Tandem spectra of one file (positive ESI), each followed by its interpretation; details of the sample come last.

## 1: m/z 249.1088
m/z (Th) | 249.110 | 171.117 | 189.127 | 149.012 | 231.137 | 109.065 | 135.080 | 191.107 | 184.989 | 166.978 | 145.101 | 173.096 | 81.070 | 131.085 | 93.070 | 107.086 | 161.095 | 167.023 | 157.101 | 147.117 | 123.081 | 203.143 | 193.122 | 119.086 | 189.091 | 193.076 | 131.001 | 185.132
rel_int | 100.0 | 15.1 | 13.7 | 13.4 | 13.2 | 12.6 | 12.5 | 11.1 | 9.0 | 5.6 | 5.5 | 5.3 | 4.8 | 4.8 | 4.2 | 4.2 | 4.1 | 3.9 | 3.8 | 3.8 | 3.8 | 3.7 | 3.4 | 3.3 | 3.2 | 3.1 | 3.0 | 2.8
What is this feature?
Ion formula C12H18NaO4+; adduct and structure open. This ion alone may not settle the call. Elutes at 213 s.
Assigned peaks: 249.110 precursor; 191.107 C12H15O2+ (loss of H3NaO2); 189.091 C12H13O2+ (loss of H5NaO2); 173.096 C12H13O+ (loss of H5NaO3); 161.095 C11H13O+ (loss of CH5NaO3); 157.101 C12H13+ (loss of H5NaO4); 147.117 C11H15+; 145.101 C11H13+; 135.080 C9H11O+; 131.085 C10H11+; 123.081 C8H11O+; 119.086 C9H11+; 109.065 C7H9O+; 107.086 C8H11+; 93.070 C7H9+; 81.070 C6H9+

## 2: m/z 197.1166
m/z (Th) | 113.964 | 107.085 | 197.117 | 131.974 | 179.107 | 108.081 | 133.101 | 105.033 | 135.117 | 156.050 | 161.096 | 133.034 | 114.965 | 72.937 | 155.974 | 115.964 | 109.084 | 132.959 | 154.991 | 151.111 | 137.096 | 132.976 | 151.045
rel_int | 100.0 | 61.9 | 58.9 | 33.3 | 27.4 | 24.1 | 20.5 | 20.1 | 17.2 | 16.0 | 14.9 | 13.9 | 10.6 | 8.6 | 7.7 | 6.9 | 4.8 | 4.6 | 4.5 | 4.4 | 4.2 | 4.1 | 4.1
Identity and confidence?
Ion formula C11H17O3+; adduct and structure open. Elutes at 219 s.

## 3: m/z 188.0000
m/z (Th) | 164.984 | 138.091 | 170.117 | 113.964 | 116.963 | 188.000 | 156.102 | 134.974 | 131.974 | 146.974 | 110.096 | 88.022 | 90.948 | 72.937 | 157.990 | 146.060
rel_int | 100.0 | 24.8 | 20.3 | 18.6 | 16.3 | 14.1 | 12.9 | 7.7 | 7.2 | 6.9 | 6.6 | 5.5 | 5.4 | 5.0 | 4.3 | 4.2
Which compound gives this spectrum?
Reads as iron adduct ion (FeC5H10NO3+). Elutes at 207 s.

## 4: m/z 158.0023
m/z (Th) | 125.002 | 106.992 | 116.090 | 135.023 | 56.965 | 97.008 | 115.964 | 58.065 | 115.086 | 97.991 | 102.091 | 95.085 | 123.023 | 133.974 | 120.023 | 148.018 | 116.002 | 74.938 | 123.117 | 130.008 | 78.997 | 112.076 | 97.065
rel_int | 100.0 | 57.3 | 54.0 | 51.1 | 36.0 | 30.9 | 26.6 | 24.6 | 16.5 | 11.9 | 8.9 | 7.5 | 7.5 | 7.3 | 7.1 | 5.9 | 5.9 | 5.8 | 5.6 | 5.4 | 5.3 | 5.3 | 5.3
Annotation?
Reads as calcium adduct ion (CaC6H4N3+). Elutes at 217 s.

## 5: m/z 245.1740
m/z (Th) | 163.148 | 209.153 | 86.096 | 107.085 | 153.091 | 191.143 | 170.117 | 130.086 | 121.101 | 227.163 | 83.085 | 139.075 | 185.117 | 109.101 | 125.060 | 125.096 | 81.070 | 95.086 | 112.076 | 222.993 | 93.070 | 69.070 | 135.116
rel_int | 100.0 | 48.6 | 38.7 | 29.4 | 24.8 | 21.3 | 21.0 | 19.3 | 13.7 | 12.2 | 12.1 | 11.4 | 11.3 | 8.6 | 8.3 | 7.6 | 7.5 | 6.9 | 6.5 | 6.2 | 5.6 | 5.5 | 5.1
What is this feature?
Mass differences fit H2O to 227.163, 2 H2O to 209.153, 3 H2O to 191.143. By mass alone: 170.117 C9H16NO2+, 125.096 C8H13O+, 109.101 C8H13+, 95.086 C7H11+, 86.096 C5H12N+, 83.085 C6H11+, 81.070 C6H9+, 69.070 C5H9+. Commonly read as 86.096 (leucine or isoleucine immonium), though other structures fit. Elutes at 213 s.

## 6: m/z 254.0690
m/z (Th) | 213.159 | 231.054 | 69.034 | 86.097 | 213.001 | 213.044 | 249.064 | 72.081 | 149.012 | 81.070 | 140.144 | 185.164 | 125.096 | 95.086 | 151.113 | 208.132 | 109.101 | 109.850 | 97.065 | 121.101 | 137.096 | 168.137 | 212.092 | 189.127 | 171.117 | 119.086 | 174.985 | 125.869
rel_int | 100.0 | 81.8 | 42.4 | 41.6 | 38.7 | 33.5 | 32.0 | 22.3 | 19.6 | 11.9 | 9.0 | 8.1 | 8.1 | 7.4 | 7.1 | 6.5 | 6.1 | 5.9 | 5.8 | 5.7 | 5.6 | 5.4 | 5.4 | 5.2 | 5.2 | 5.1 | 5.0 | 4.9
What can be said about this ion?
By mass alone: 137.096 C9H13O+, 125.096 C8H13O+, 121.101 C9H13+, 119.086 C9H11+, 109.101 C8H13+, 97.065 C6H9O+, 95.086 C7H11+, 86.097 C5H12N+, 81.070 C6H9+, 72.081 C4H10N+, 69.034 C4H5O+. Commonly read as 86.097 (leucine or isoleucine immonium), though other structures fit. Elutes at 210 s.

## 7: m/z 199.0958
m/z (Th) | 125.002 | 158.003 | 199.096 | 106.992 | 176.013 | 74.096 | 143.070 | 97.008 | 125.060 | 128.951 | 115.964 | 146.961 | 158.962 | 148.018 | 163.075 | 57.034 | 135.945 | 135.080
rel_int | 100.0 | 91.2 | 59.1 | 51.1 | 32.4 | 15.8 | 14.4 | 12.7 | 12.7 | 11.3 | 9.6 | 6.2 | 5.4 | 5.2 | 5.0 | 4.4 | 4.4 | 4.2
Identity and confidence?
Best ion formula, uncertain: C10H15O4+. This ion alone may not settle the call. Much of the strong signal is not assigned to this ion. Elutes at 215 s.

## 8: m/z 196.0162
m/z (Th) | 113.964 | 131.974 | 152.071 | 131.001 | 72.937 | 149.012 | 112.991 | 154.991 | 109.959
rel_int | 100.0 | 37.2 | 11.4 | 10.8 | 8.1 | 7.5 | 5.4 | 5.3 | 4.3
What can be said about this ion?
Reads as iron adduct ion (FeC6H10N3O+). Elutes at 211 s.

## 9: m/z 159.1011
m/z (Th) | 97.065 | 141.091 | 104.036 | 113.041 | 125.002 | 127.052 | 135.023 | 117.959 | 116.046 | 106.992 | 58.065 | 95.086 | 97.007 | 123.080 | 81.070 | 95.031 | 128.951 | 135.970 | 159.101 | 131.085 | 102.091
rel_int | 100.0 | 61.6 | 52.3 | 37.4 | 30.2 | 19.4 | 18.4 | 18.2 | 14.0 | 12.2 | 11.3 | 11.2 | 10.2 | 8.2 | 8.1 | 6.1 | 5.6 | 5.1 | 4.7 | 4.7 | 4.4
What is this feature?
Ion C8H15O3+, likely [M+H]+ of C8H14O3; structure open. Elutes at 215 s.

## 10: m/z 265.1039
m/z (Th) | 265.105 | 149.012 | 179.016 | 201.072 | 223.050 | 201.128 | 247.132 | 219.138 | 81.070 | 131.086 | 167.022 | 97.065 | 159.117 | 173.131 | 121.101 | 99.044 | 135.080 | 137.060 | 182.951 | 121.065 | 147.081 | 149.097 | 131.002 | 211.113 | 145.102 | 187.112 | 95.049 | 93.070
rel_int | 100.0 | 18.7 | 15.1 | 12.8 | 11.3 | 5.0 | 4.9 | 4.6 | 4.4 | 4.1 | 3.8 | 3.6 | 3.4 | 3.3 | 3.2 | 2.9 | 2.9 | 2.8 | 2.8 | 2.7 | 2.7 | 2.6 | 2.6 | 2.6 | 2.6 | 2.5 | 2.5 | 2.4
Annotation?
Ion formula C12H18NaO5+; adduct and structure open. This ion alone may not settle the call. Elutes at 206 s.

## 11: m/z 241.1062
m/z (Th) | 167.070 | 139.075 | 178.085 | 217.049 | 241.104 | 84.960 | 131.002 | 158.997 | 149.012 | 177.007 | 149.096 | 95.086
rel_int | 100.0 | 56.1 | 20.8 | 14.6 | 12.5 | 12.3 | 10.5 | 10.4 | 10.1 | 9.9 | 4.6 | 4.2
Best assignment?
Ion C12H17O5+, likely [M+H]+ of C12H16O5; structure open. Elutes at 212 s.
Candidates for C12H16O5 [M+H]+, with the chance of each: 13% [2-(3,4-dimethoxyphenyl)-1,3-dioxolan-4-yl]methanol, COc1ccc(C2OCC(CO)O2)cc1OC; 87% other
Assigned peaks: 241.104 precursor; 167.070 C9H11O3+ (loss of C3H6O2); 149.096 C10H13O+ (loss of C2H4O4); 139.075 C8H11O2+; 95.086 C7H11+

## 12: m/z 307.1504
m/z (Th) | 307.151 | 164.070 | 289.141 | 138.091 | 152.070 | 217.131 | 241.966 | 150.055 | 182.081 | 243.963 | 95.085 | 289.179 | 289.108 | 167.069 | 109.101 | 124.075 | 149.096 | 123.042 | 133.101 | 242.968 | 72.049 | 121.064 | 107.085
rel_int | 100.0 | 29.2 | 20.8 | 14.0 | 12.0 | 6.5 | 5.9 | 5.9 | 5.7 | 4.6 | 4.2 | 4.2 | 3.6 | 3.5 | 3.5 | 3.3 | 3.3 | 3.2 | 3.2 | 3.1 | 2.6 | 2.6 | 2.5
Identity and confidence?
Ion formula C15H24NaO5+; adduct and structure open. This ion alone may not settle the call. Elutes at 215 s.

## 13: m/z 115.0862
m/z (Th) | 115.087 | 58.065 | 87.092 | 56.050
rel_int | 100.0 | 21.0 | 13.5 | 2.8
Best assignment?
Tentatively 1,3-Dimethyl-2-imidazolidinone, CN1CCN(C)C1=O (C5H10N2O, [M+H]+). Elutes at 215 s.
Candidates for C5H10N2O [M+H]+, with the chance of each: 68% 1,3-Dimethyl-2-imidazolidinone, CN1CCN(C)C1=O; 7% 1-methylpiperazin-2-one, CN1CCNCC1=O; 25% other
Assigned peaks: 115.087 precursor; 87.092 C4H11N2+ (loss of CO); 58.065 C3H8N+ (loss of C2H3NO); 56.050 C3H6N+ (loss of C2H5NO)

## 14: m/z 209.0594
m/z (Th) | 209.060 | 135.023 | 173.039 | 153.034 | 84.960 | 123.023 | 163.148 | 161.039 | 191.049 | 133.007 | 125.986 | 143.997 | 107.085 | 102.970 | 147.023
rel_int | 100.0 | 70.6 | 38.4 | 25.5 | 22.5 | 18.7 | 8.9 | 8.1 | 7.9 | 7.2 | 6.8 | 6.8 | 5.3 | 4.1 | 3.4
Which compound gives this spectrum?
Mass differences fit H2O to 191.049, 2 H2O to 173.039. Tentative formulas, best first: C14H9O2+ (58% of fragment height). Elutes at 209 s.

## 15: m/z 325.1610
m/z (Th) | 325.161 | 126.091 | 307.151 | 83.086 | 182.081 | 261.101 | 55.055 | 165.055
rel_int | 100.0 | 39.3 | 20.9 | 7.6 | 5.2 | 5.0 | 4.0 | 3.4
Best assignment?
Best ion formula, uncertain: C15H26NaO6+. Elutes at 211 s.

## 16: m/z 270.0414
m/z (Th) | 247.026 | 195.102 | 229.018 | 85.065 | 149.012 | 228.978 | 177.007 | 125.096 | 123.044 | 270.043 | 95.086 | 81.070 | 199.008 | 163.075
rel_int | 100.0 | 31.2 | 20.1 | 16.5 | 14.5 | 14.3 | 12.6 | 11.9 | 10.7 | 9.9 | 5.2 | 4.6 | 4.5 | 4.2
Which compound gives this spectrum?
Reads as iron adduct ion (FeC11H15N2ONa+). Elutes at 210 s.

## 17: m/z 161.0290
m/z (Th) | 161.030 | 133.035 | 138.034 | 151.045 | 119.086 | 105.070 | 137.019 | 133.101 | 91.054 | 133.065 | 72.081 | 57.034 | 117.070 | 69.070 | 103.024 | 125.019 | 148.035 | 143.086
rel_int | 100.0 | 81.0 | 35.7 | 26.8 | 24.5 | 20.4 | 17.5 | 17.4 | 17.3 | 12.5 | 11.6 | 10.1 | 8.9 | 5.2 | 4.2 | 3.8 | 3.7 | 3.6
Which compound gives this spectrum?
Reads as magnesium adduct ion (MgC4H9O5+). Elutes at 206 s.

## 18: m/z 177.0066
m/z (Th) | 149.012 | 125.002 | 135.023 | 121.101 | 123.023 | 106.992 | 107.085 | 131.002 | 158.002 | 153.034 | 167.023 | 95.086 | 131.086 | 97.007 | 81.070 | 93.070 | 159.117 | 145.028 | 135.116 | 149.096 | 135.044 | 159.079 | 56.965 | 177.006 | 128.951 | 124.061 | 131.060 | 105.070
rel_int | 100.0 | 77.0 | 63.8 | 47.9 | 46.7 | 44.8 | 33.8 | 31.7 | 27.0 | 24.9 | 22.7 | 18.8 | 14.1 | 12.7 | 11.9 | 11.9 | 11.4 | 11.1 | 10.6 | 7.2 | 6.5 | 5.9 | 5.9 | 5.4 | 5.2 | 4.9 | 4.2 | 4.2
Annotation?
Reads as calcium adduct ion (CaC5H8NO2Na+). Elutes at 212 s.

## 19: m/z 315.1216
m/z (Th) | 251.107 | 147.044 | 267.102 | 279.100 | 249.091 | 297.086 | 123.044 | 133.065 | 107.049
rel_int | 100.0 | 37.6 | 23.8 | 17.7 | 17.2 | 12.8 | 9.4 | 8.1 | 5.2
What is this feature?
Ion C18H19O5+, likely [M+H]+ of C18H18O5; structure open. Elutes at 207 s.
Assigned peaks: 267.102 C17H15O3+ (loss of CH4O2); 251.107 C17H15O2+ (loss of CH2O2 + H2O); 249.091 C17H13O2+ (loss of CH6O3); 147.044 C9H7O2+; 133.065 C9H9O+; 123.044 C7H7O2+; 107.049 C7H7O+

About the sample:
Organism: Ceratotherium simum
MS platform: Q Exactive
Extract: 50% methanol
Method: LC-MS/MS, Q Exactive, DDA
Material: feces
Project: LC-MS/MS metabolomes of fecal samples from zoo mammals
Tags: Feces
